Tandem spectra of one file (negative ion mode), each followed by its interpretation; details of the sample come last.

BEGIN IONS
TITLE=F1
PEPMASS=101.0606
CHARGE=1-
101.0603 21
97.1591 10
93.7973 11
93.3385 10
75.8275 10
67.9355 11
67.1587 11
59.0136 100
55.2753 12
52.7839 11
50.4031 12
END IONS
Ion C5H9O2-, likely [M-H]- of C5H10O2; structure open. This scan alone may not settle the call. RT 10 s. CE 35.

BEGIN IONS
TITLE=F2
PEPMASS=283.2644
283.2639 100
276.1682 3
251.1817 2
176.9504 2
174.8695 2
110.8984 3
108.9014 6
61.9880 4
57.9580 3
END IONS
Best ion formula, uncertain: C18H35O2-. RT 3 s. CE 35.

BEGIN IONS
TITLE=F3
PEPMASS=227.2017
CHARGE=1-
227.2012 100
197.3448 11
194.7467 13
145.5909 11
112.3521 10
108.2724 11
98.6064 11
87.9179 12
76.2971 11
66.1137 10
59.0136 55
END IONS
Composition C14H27O2-; not identified further. This scan alone may not settle the call. RT 9 s. CE 35.

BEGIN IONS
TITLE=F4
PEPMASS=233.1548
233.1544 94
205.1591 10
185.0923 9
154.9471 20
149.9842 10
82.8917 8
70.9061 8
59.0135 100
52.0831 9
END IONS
Composition C15H21O2-; not identified further. This scan alone may not settle the call. RT 15 s. CE 35.

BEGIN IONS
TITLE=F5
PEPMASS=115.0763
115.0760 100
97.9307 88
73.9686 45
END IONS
Composition C6H11O2-; not identified further. This scan alone may not settle the call. RT 3 s. CE 35.

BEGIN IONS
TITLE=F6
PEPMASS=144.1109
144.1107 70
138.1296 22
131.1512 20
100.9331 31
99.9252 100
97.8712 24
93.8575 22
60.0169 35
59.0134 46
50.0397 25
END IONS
Best ion formula, uncertain: C8H15O2-. What was isolated is the M+1 isotope of that ion. RT 4 s. CE 35.

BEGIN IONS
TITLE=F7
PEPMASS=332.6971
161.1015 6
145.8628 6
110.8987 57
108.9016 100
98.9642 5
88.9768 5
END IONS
Reads as inorganic or metal-containing ion. RT 4 s. CE 35.

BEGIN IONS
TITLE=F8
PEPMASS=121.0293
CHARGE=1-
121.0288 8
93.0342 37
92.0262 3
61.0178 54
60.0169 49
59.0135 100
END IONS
Ion C7H5O2-, likely [M-H]- of C7H6O2; structure open. RT 4 s. CE 35.

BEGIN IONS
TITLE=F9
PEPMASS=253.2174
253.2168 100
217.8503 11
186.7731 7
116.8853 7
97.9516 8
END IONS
Best ion formula, uncertain: C16H29O2-. RT 9 s. CE 35.

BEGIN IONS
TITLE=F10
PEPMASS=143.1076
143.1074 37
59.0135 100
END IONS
Ion C8H15O2-, likely [M-H]- of C8H16O2; structure open. This scan alone may not settle the call. RT 7 s. CE 35.
Candidates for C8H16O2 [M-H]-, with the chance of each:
  Hexyl acetate, CCCCCCOC(C)=O, p=0.22
  not listed, p=0.78

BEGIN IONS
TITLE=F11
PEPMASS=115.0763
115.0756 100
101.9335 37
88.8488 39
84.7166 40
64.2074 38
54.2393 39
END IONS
Composition C6H11O2-; not identified further. This scan alone may not settle the call. Much of the strong signal is not assigned to this ion. RT 8 s. CE 35.

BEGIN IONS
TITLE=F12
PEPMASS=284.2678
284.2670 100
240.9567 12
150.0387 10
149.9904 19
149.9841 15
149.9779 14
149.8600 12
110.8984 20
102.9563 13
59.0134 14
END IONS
Best ion formula, uncertain: C18H35O2-. What was isolated is the M+1 isotope of that ion. RT 14 s. CE 35.

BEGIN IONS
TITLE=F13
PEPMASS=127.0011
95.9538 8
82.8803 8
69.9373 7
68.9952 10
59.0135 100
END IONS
Best ion formula, uncertain: C3H2F3O2-. This scan alone may not settle the call. Much of the strong signal is not assigned to this ion. RT 15 s. CE 35.

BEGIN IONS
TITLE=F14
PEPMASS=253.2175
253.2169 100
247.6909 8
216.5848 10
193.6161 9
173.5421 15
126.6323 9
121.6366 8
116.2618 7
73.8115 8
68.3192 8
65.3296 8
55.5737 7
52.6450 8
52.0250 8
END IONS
Best ion formula, uncertain: C16H29O2-. This scan alone may not settle the call. RT 4 s. CE 35.

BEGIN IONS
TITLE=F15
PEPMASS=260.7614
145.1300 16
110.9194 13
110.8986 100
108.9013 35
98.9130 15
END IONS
Reads as inorganic or metal-containing ion. RT 6 s. CE 35.

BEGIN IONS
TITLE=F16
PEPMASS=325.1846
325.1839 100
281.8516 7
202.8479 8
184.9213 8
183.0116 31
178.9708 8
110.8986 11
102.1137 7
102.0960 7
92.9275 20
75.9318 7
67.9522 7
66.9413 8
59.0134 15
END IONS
Best ion formula, uncertain: C18H29O3S-. This scan alone may not settle the call. RT 6 s. CE 35.

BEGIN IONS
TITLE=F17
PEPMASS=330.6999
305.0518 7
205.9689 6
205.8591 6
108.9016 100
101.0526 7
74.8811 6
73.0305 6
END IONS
Reads as inorganic or metal-containing ion. RT 6 s. CE 35.

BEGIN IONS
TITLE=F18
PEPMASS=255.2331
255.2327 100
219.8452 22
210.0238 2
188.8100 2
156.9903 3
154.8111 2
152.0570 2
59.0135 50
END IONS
[M-H]- of C16H32O2; a weak lead is Palmitic acid, CCCCCCCCCCCCCCCC(=O)O or something close to it. RT 7 s. CE 35.
Candidates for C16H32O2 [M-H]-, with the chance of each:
  Palmitic acid, CCCCCCCCCCCCCCCC(=O)O, p=0.27
  not listed, p=0.73

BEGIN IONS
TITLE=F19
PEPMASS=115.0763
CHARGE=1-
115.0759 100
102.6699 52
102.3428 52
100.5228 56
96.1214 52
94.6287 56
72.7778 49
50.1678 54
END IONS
Best ion formula, uncertain: C6H11O2-. This scan alone may not settle the call. Much of the strong signal is not assigned to this ion. RT 13 s. CE 35.

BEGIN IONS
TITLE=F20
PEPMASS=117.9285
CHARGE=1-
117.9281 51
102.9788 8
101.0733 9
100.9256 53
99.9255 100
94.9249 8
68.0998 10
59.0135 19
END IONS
Reads as inorganic or metal-containing ion. RT 3 s. CE 35.

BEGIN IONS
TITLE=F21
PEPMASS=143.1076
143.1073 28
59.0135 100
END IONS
Ion C8H15O2-, likely [M-H]- of C8H16O2; structure open. This scan alone may not settle the call. RT 14 s. CE 35.
Candidates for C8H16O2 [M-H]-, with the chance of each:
  Hexyl acetate, CCCCCCOC(C)=O, p=0.22
  not listed, p=0.78

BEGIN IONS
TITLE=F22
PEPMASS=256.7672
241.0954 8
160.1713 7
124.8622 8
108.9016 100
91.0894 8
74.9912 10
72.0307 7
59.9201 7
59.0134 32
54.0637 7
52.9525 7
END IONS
Reads as inorganic or metal-containing ion. This scan alone may not settle the call. The spectrum may be mixed. RT 6 s. CE 35.

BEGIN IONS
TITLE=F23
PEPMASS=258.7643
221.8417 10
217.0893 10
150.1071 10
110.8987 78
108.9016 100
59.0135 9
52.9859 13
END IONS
Reads as inorganic or metal-containing ion. RT 4 s. CE 35.

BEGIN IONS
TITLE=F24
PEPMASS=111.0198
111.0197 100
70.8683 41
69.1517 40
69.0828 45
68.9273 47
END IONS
Best ion formula, uncertain: C4H3N2O2-. This scan alone may not settle the call. Much of the strong signal is not assigned to this ion. The spectrum may be mixed. RT 6 s. CE 35.

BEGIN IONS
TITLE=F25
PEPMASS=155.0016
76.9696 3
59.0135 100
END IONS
Best ion formula, uncertain: C3H7O5S-. This spectrum alone may not be enough to confirm it. RT 5 s. CE 35.
Candidates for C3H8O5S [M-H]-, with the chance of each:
  LLQ, O=S(=O)(O)CC(O)CO, p=0.45
  2,2-dihydroxypropane-1-sulfonic acid, CC(O)(O)CS(=O)(=O)O, p=0.03
  not listed, p=0.52

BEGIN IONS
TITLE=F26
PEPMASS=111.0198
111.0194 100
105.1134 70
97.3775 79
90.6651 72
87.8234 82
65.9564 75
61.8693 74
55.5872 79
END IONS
Best ion formula, uncertain: C4H3N2O2-. This scan alone may not settle the call. Much of the strong signal is not assigned to this ion. The spectrum may be mixed. RT 11 s. CE 35.

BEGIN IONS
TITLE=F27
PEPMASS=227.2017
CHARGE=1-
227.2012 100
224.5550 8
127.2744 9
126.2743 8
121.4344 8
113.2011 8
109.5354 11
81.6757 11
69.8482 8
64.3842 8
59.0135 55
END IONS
Composition C14H27O2-; not identified further. This scan alone may not settle the call. RT 4 s. CE 35.

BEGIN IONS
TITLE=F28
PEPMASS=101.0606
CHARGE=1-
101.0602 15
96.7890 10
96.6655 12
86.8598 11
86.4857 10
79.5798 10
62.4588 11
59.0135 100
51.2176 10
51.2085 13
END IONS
Ion C5H9O2-, likely [M-H]- of C5H10O2; structure open. This scan alone may not settle the call. RT 15 s. CE 35.

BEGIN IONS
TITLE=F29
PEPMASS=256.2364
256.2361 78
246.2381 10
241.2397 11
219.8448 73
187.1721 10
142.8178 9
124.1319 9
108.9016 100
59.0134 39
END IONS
Composition C16H31O2-; not identified further. What was isolated is the M+1 isotope of that ion. The spectrum may be mixed. RT 4 s. CE 35.

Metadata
Organism: Vibrio cholerae
Mass spectrometer: Thermo Fusion Orbitrap
Sample: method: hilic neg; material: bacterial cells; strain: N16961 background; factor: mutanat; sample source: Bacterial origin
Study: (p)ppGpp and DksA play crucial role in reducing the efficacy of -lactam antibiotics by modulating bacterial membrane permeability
